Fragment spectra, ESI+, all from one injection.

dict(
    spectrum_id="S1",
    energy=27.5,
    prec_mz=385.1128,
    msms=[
    (85.0290, 124, "C4H5O2+"),
    (105.0702, 506, "C8H9+"),
    (107.0494, 96, "C7H7O+"),
    (132.0685, 122),
    (132.0802, 137),
    (133.0648, 492, "C9H9O+"),
    (159.0916, 191),
    (161.0597, 897, "C10H9O2+"),
    (167.0702, 219, "C9H11O3+"),
    (193.0859, 571, "C11H13O3+"),
    (223.1077, 999),
    (251.0915, 228, "C13H15O5+"),
    (253.0762, 99),
    (261.0756, 104, "C14H13O5+")
]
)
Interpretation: Likely formula C17H20O10 ([M+H]+, ion C17H21O10+).

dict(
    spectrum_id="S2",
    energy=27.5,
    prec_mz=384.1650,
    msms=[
    (67.0548, 175, "C5H7+"),
    (95.0495, 160, "C6H7O+"),
    (135.0803, 194, "C9H11O+"),
    (159.0804, 153, "C11H11O+"),
    (189.0909, 289, "C12H13O2+"),
    (189.1268, 177),
    (199.1118, 371, "C14H15O+"),
    (212.0830, 229),
    (215.1057, 208),
    (217.1225, 410, "C14H17O2+"),
    (227.1064, 617, "C15H15O2+"),
    (245.1172, 999, "C15H17O3+"),
    (246.1489, 197, "C15H20NO2+"),
    (366.1908, 142)
]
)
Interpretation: Ion formula probably C18H26NO8+.

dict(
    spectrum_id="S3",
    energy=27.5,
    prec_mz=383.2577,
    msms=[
    (81.0704, 491, "C6H9+"),
    (91.0548, 459, "C7H7+"),
    (93.0703, 999, "C7H9+"),
    (95.0858, 500, "C7H11+"),
    (105.0702, 949, "C8H9+"),
    (107.0859, 523, "C8H11+"),
    (119.0856, 666, "C9H11+"),
    (121.1013, 603, "C9H13+"),
    (145.1013, 465, "C11H13+"),
    (151.0751, 532, "C9H11O2+"),
    (157.1010, 480, "C12H13+"),
    (165.0912, 447, "C10H13O2+"),
    (221.1531, 859, "C14H21O2+"),
    (383.2573, 879, "C25H35O3+ precursor")
]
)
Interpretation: Likely formula C25H34O3 ([M+H]+, ion C25H35O3+). Class: Prenol lipids.
Ranked candidates for C25H34O3 [M+H]+: 25% 5,6-epoxy-3-hydroxy-5,6-dihydro-12'-apo-beta-caroten-12'-al, CC(C=O)=CC=CC=C(C)C=CC=C(C)C=CC12OC1(C)CC(O)CC2(C)C | 4% CC(C=O)=CC=CC=C(C)C=CC=C(C)C=C=C1C(C)(C)CC(O)CC1(C)O | 3% CC(C=CC=C(C)C=CC1=C(C)C(=O)C(O)CC1(C)C)=CC=CC=C(C)CO (in silico) | 68% other

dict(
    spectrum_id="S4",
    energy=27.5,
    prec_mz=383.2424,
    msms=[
    (67.0550, 89, "C5H7+"),
    (79.0548, 76, "C6H7+"),
    (81.0705, 305, "C6H9+"),
    (109.0649, 110, "C7H9O+"),
    (111.0443, 166, "C6H7O2+"),
    (125.0597, 71, "C7H9O2+"),
    (137.0596, 999, "C8H9O2+"),
    (147.1165, 72, "C11H15+"),
    (203.1790, 69, "C15H23+"),
    (231.1739, 97, "C16H23O+"),
    (249.1850, 137, "C16H25O2+"),
    (277.1796, 645, "C17H25O3+"),
    (295.1899, 256),
    (383.2432, 109, "C21H35O6+ precursor")
]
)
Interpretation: Likely formula C21H34O6 ([M+H]+, ion C21H35O6+).

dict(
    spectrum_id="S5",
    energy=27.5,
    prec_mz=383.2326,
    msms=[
    (81.0704, 169, "C6H9+"),
    (91.0546, 154, "C7H7+"),
    (93.0704, 160, "C7H9+"),
    (105.0702, 142, "C8H9+"),
    (118.0653, 332, "C8H8N+"),
    (119.0857, 187, "C9H11+"),
    (144.0807, 242, "C10H10N+"),
    (146.0599, 879, "C9H8NO+"),
    (152.1433, 999, "C10H18N+"),
    (188.0705, 708, "C11H10NO2+"),
    (196.1695, 574, "C12H22NO+"),
    (203.1431, 158, "C14H19O+"),
    (339.2064, 511, "C21H27N2O2+"),
    (383.2325, 862, "C23H31N2O3+ precursor")
]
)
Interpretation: Likely formula C23H30N2O3 ([M+H]+, ion C23H31N2O3+).

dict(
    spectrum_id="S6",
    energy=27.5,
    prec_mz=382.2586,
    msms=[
    (67.0542, 61, "C5H7+"),
    (81.0705, 77, "C6H9+"),
    (108.0812, 132, "C7H10N+"),
    (122.0966, 84, "C8H12N+"),
    (167.0341, 95, "C8H7O4+"),
    (251.0703, 292),
    (264.1959, 200, "C16H26NO2+"),
    (267.0654, 62),
    (268.0726, 78),
    (279.0650, 671),
    (297.0755, 485),
    (320.2221, 197, "C19H30NO3+"),
    (338.2324, 999, "C19H32NO4+"),
    (382.2589, 966, "C21H36NO5+ precursor")
]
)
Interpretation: Ion formula probably C21H36NO5+.

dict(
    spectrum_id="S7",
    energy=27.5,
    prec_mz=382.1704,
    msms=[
    (57.0705, 24),
    (72.0451, 85, "C3H6NO+"),
    (85.0289, 31),
    (85.0653, 38),
    (90.0554, 616, "C3H8NO2+"),
    (95.0495, 43, "C6H7O+"),
    (98.0240, 74, "C4H4NO2+"),
    (103.0757, 39),
    (116.0344, 97, "C4H6NO3+"),
    (124.0760, 110, "C7H10NO+"),
    (142.0861, 51, "C7H12NO2+"),
    (184.0966, 123, "C9H14NO3+"),
    (202.1073, 195, "C9H16NO4+"),
    (220.1177, 999, "C9H18NO5+")
]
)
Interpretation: Tentatively CC(C)(COC1OC(CO)C(O)C(O)C1O)C(O)C(=O)NCCC(=O)O or a related isomer (C15H27NO10, [M+H]+). Class: Fatty Acyls.
Ranked candidates for C15H27NO10 [M+H]+: 23% CC(C)(COC1OC(CO)C(O)C(O)C1O)C(O)C(=O)NCCC(=O)O | 77% other

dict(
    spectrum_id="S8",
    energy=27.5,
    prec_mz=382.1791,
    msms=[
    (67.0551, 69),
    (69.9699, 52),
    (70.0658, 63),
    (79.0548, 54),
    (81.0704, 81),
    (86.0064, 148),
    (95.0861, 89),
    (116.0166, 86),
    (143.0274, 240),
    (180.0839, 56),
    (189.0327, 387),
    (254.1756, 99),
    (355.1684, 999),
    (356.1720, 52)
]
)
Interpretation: Formula candidates: C18H28N3O4S+, score 0.49. Losses from the precursor: HCN to 355.1684. Small ions: 95.0861 C7H11+, 81.0704 C6H9+, 79.0548 C6H7+.

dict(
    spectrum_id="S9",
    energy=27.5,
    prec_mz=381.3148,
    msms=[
    (67.0549, 284, "C5H7+"),
    (81.0705, 687, "C6H9+"),
    (93.0703, 483, "C7H9+"),
    (95.0860, 631, "C7H11+"),
    (105.0701, 410, "C8H9+"),
    (107.0859, 420, "C8H11+"),
    (109.1014, 345, "C8H13+"),
    (119.0857, 455, "C9H11+"),
    (121.1012, 279, "C9H13+"),
    (133.1011, 254, "C10H13+"),
    (145.1012, 337, "C11H13+"),
    (159.1168, 364, "C12H15+"),
    (363.3041, 276),
    (381.3153, 999, "C27H41O+ precursor")
]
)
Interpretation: Ion formula probably C27H41O+.

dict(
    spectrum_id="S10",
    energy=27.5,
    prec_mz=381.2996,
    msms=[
    (67.0550, 874, "C5H7+"),
    (79.0549, 379, "C6H7+"),
    (81.0705, 985, "C6H9+"),
    (91.0547, 164, "C7H7+"),
    (93.0703, 516, "C7H9+"),
    (95.0860, 801, "C7H11+"),
    (107.0858, 320, "C8H11+"),
    (109.1014, 423, "C8H13+"),
    (121.1013, 314, "C9H13+"),
    (123.1169, 246, "C9H15+"),
    (131.0855, 170, "C10H11+"),
    (135.1168, 224, "C10H15+"),
    (289.2523, 999, "C20H33O+"),
    (381.3000, 248, "C23H41O4+ precursor")
]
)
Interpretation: Likely formula C23H40O4 ([M+H]+, ion C23H41O4+). Class: Glycerolipids.

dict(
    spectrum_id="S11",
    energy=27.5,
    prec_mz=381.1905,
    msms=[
    (91.0547, 80, "C7H7+"),
    (105.0702, 178, "C8H9+"),
    (117.0701, 104, "C9H9+"),
    (129.0699, 46, "C10H9+"),
    (130.0778, 105, "C10H10+•"),
    (131.0856, 231, "C10H11+"),
    (143.0854, 88, "C11H11+"),
    (145.1011, 999, "C11H13+"),
    (158.1091, 61),
    (173.1325, 470, "C13H17+"),
    (201.1273, 283, "C14H17O+"),
    (219.1376, 51, "C14H19O2+"),
    (240.1594, 210),
    (381.1909, 101, "C20H29O7+ precursor")
]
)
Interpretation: Ion formula probably C20H29O7+. This spectrum alone may not be enough to confirm it.

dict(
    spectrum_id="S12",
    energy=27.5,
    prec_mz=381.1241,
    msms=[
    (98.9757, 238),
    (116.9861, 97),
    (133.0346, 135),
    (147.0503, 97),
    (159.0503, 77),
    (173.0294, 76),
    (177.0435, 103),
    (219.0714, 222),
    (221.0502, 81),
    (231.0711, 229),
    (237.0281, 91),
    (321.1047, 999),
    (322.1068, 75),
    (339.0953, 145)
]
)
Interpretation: Losses from the precursor: C2H4O2 to 321.1047, C6H10O5 to 219.0714.

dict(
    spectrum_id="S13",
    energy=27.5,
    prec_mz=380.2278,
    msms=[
    (67.0550, 64, "C5H7+"),
    (79.0550, 46, "C6H7+"),
    (81.0705, 142, "C6H9+"),
    (91.0547, 69, "C7H7+"),
    (93.0703, 47, "C7H9+"),
    (105.0701, 66, "C8H9+"),
    (121.1012, 50, "C9H13+"),
    (123.1170, 171, "C9H15+"),
    (136.0617, 999),
    (147.1167, 91, "C11H15+"),
    (165.1271, 77, "C11H17O+"),
    (168.0655, 127, "C8H10NO3+"),
    (348.2028, 114, "C16H30NO7+"),
    (380.2303, 232, "C17H34NO8+ precursor")
]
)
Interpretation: Ion formula probably C17H34NO8+. This spectrum alone may not be enough to confirm it.

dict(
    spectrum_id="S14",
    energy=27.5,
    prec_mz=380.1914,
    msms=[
    (67.0549, 242, "C5H7+"),
    (85.0290, 224, "C4H5O2+"),
    (95.0860, 645, "C7H11+"),
    (109.1013, 275, "C8H13+"),
    (119.0858, 337, "C9H11+"),
    (137.0960, 684, "C9H13O+"),
    (145.1011, 326, "C11H13+"),
    (150.0774, 999),
    (152.0566, 289, "C4H10NO5+"),
    (155.1065, 357, "C9H15O2+"),
    (165.0911, 404, "C10H13O2+"),
    (183.1017, 395, "C10H15O3+"),
    (201.1121, 822, "C10H17O4+"),
    (362.2195, 285)
]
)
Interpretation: The ion is C16H30NO9+.

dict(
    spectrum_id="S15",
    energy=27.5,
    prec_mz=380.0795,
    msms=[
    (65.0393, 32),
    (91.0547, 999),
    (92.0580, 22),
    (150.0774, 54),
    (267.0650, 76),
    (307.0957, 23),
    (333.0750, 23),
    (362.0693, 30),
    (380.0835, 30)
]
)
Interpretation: Small ions: 150.0774 C6H8N5+, 91.0547 C7H7+.

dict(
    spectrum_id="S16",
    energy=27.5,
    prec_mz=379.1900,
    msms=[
    (83.0132, 63, "C4H3O2+"),
    (93.0704, 51, "C7H9+"),
    (105.0338, 91, "C7H5O+"),
    (107.0858, 66, "C8H11+"),
    (123.1168, 49, "C9H15+"),
    (135.1168, 87, "C10H15+"),
    (137.0231, 44, "C7H5O3+"),
    (141.0181, 63, "C6H5O4+"),
    (151.0389, 74, "C8H7O3+"),
    (179.0337, 784, "C9H7O4+"),
    (197.0443, 626),
    (245.0806, 39),
    (257.0805, 999, "C15H13O4+"),
    (379.1899, 142, "C24H27O4+ precursor")
]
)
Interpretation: Likely formula C24H26O4 ([M+H]+, ion C24H27O4+). Class: Benzene and substituted derivatives.

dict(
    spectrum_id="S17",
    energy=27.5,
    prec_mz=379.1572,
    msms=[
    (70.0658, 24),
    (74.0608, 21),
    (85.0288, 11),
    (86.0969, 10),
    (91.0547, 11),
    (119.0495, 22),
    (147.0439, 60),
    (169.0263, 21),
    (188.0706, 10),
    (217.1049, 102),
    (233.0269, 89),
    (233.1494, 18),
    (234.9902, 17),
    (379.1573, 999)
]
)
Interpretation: Losses from the precursor: C6H10O5 to 217.1049. Small ions: 91.0547 C7H7+, 86.0969 C5H12N+, 85.0288 C4H5O2+.

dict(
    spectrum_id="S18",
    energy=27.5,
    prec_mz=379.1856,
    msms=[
    (83.0496, 324, "C5H7O+"),
    (84.0449, 399, "C4H6NO+"),
    (107.0857, 433, "C8H11+"),
    (116.0494, 266, "C8H6N+"),
    (121.0649, 250, "C8H9O+"),
    (135.0804, 716, "C9H11O+"),
    (163.0751, 705, "C10H11O2+"),
    (173.1320, 278, "C13H17+"),
    (186.1039, 309, "C13H14O+•"),
    (187.1118, 449, "C13H15O+"),
    (201.1270, 747, "C14H17O+"),
    (229.1222, 986, "C15H17O2+"),
    (247.1328, 465, "C15H19O3+"),
    (361.1753, 999)
]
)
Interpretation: Ion formula probably C19H27N2O6+.
Ranked candidates for C19H26N2O6 [M+H]+: 14% CC(C=CC1(O)C(C)=CC(=O)CC1(C)C)=CC(=O)NC(CC(N)=O)C(=O)O | 86% other

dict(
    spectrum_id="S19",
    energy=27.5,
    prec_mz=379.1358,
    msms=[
    (70.0658, 90, "C4H8N+"),
    (84.0813, 44, "C5H10N+"),
    (204.0879, 120),
    (216.0879, 999),
    (217.0943, 67, "C7H13N4O4+"),
    (218.1034, 79),
    (225.0642, 56),
    (230.1035, 110),
    (240.0878, 224),
    (242.1035, 46),
    (246.0985, 137),
    (258.0984, 67),
    (286.0932, 325, "C13H12N5O3+"),
    (379.1358, 319, "C15H19N6O6+ precursor")
]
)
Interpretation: Likely formula C15H18N6O6 ([M+H]+, ion C15H19N6O6+).
Ranked candidates for C15H18N6O6 [M+H]+: 22% COC(=O)NC(C(=O)O)C(O)Cc1c(C)nc2n(C)c3nc[nH]c3c(=O)n12 (in silico) | 78% other

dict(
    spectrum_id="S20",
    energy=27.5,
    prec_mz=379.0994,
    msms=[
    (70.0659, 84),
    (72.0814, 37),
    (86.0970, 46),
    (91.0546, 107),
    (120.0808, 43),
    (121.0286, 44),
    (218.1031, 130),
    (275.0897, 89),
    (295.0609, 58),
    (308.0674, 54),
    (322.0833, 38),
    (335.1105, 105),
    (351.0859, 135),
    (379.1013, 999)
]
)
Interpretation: Losses from the precursor: CO2 to 335.1105. Small ions: 120.0808 C8H10N+, 91.0546 C7H7+, 86.0970 C5H12N+, 72.0814 C4H10N+.

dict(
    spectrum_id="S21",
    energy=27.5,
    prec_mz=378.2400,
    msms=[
    (55.0550, 83, "C4H7+"),
    (67.0549, 135, "C5H7+"),
    (79.0548, 92, "C6H7+"),
    (80.0501, 222, "C5H6N+"),
    (81.0704, 101, "C6H9+"),
    (82.0657, 106, "C5H8N+"),
    (91.0547, 178, "C7H7+"),
    (93.0704, 100, "C7H9+"),
    (94.0656, 999, "C6H8N+"),
    (95.0859, 72, "C7H11+"),
    (105.0701, 115, "C8H9+"),
    (108.0811, 66, "C7H10N+"),
    (119.0857, 105, "C9H11+"),
    (262.2528, 995)
]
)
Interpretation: Likely formula C18H36NO5P ([M+H]+, ion C18H37NO5P+). Class: Organic phosphoric acids and derivatives.

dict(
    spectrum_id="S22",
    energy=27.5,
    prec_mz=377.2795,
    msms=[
    (70.0645, 81, "C4H8N+"),
    (72.0801, 292, "C4H10N+"),
    (97.1000, 78),
    (134.0964, 126, "C9H12N+"),
    (136.1120, 118, "C9H14N+"),
    (147.1042, 165, "C10H13N+•"),
    (148.1120, 114, "C10H14N+"),
    (160.1119, 76, "C11H14N+"),
    (174.1280, 78, "C12H16N+"),
    (190.1589, 434, "C13H20N+"),
    (306.2059, 117),
    (342.2424, 128),
    (360.2529, 999),
    (377.2797, 858, "C22H37N2O3+ precursor")
]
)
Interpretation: The ion is C22H37N2O3+.

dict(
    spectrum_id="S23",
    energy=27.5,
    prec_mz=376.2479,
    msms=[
    (87.0446, 168, "C4H7O2+"),
    (106.0653, 28, "C7H8N+"),
    (118.0654, 58, "C8H8N+"),
    (131.0732, 36),
    (132.0808, 28, "C9H10N+"),
    (134.0964, 13),
    (146.0962, 51, "C10H12N+"),
    (160.1119, 49, "C11H14N+"),
    (232.1327, 12),
    (244.2058, 62, "C17H26N+"),
    (272.2006, 457, "C18H26NO+"),
    (273.2043, 23),
    (290.2110, 125),
    (376.2478, 999, "C22H34NO4+ precursor")
]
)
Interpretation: Ion formula probably C22H34NO4+.

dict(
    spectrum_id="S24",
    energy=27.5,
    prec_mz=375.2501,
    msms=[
    (55.0549, 33, "C4H7+"),
    (67.0549, 18, "C5H7+"),
    (81.0703, 26, "C6H9+"),
    (83.0860, 19, "C6H11+"),
    (91.0546, 23, "C7H7+"),
    (93.0703, 25, "C7H9+"),
    (105.0701, 20, "C8H9+"),
    (107.0861, 16, "C8H11+"),
    (109.1013, 17, "C8H13+"),
    (119.0857, 19, "C9H11+"),
    (121.1013, 20, "C9H13+"),
    (165.0904, 55, "C10H13O2+"),
    (275.2010, 20, "C18H27O2+"),
    (375.2501, 999, "C21H36NaO4+ precursor")
]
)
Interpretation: Ion formula probably C21H36NaO4+. This spectrum alone may not be enough to confirm it.

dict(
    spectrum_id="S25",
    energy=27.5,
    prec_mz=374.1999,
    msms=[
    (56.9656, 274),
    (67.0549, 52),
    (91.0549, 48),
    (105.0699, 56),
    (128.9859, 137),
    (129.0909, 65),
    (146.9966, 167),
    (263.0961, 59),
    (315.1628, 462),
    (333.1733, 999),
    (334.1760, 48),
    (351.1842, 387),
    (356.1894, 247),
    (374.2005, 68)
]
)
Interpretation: Losses from the precursor: H2O to 356.1894. Small ions: 129.0909 C7H13O2+, 105.0699 C8H9+.

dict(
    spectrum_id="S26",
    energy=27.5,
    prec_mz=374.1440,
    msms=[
    (69.0342, 121, "C4H5O+"),
    (73.0289, 30),
    (81.0341, 102, "C5H5O+"),
    (85.0289, 429, "C4H5O2+"),
    (87.0082, 177, "C3H3O3+"),
    (91.0547, 999, "C7H7+"),
    (97.0288, 136, "C5H5O2+"),
    (99.0446, 66, "C5H7O2+"),
    (105.0185, 296, "C3H5O4+"),
    (109.0287, 136, "C6H5O2+"),
    (127.0390, 337, "C6H7O3+"),
    (145.0495, 200, "C6H9O4+"),
    (159.0286, 77, "C6H7O5+"),
    (231.0498, 101, "C9H11O7+")
]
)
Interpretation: Tentatively O=C(O)CC(=O)OCC1OC(OCc2ccccc2)C(O)C(O)C1O or a related isomer (C16H20O9, [M+NH4]+). Class: Organooxygen compounds.
Ranked candidates for C16H20O9 [M+NH4]+: 56% O=C(O)CC(=O)OCC1OC(OCc2ccccc2)C(O)C(O)C1O | 44% other

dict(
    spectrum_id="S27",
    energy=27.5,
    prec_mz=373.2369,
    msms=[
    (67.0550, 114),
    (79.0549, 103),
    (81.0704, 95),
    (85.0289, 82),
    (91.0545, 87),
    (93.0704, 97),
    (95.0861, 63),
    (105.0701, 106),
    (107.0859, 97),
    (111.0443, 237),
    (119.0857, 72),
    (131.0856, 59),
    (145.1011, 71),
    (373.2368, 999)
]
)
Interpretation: Small ions: 145.1011 C11H13+, 131.0856 C10H11+, 119.0857 C9H11+, 111.0443 C6H7O2+, 107.0859 C8H11+, 105.0701 C8H9+, 95.0861 C7H11+, 93.0704 C7H9+, 91.0545 C7H7+, 85.0289 C4H5O2+, 81.0704 C6H9+, 79.0549 C6H7+.

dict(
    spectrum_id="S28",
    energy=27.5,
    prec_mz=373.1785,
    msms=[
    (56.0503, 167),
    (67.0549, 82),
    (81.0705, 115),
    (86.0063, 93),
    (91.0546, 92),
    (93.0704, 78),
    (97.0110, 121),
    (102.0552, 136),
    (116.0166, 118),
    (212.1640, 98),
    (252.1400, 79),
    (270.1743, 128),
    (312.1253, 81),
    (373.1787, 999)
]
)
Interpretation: Small ions: 102.0552 C4H8NO2+, 93.0704 C7H9+, 91.0546 C7H7+.

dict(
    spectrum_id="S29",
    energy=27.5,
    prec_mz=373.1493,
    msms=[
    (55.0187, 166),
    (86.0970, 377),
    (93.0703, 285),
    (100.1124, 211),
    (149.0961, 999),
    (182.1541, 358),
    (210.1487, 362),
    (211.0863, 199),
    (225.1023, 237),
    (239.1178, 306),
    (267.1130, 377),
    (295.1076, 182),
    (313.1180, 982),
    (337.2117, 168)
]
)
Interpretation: Small ions: 149.0961 C10H13O+, 100.1124 C6H14N+, 93.0703 C7H9+, 86.0970 C5H12N+.

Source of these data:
Organism listed for the study: Passiflora edulis
Mass spectrometer: Q Exactive
Data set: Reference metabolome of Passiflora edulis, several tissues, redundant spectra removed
